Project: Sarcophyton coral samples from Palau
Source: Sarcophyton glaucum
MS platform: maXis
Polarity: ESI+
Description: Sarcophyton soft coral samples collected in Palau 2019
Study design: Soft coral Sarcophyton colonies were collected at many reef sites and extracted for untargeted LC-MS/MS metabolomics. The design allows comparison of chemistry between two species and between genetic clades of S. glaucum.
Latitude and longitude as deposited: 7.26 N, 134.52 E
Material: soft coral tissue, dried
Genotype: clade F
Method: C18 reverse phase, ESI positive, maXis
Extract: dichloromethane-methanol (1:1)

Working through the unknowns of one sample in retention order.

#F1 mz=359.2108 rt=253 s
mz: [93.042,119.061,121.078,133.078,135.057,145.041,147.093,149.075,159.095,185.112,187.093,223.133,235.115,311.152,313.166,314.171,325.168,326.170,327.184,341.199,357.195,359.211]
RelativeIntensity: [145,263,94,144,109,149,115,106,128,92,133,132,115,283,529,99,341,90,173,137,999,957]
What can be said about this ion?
Losses from the precursor: H2O to 341.199, CH4O to 327.184. By mass alone: 119.061 C7H7N2+.

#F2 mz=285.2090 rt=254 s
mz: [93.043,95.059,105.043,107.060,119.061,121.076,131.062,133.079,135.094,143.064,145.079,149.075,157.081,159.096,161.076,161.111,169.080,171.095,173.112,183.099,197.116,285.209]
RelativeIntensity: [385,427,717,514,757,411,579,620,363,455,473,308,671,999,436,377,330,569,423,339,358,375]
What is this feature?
By mass alone: 121.076 C7H9N2+, 119.061 C7H7N2+.

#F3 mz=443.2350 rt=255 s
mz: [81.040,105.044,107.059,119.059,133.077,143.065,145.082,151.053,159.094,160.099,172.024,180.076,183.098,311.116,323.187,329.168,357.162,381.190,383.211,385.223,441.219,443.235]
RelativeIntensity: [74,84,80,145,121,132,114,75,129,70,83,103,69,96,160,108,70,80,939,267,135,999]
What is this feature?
Best ion formula, uncertain: C28H31N2O3+. This scan alone may not settle the call.

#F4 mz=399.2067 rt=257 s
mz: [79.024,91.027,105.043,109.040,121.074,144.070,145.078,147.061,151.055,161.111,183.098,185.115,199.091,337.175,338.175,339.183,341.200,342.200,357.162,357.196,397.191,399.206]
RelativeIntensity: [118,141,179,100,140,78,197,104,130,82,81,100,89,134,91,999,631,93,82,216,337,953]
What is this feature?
Losses from the precursor: C2H2O to 357.196. By mass alone: 151.055 C12H7+, 109.040 C5H5N2O+.

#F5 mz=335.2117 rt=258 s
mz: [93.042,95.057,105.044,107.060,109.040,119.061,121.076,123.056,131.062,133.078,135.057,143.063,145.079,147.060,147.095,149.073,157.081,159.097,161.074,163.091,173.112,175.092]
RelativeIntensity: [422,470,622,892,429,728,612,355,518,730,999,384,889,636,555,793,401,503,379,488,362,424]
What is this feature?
By mass alone: 121.076 C7H9N2+, 119.061 C7H7N2+, 109.040 C5H5N2O+.

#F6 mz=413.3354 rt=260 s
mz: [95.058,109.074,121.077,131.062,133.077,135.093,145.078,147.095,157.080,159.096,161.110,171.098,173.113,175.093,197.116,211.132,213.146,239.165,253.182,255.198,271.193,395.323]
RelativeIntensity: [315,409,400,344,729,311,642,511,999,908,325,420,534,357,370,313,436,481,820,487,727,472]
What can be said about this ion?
Losses from the precursor: H2O to 395.323.

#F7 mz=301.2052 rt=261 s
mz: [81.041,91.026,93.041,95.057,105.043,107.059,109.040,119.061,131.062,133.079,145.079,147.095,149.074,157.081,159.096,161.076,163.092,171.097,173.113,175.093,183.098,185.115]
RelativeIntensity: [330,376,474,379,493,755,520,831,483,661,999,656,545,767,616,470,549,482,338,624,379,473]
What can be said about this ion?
Unknown.

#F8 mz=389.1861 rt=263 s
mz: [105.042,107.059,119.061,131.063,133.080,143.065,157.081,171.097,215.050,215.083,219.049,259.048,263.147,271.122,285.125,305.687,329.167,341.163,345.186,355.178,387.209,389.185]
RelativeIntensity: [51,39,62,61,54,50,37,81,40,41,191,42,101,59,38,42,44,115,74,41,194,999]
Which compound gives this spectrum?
Best ion formula, uncertain: C24H25N2O3+. This scan alone may not settle the call.
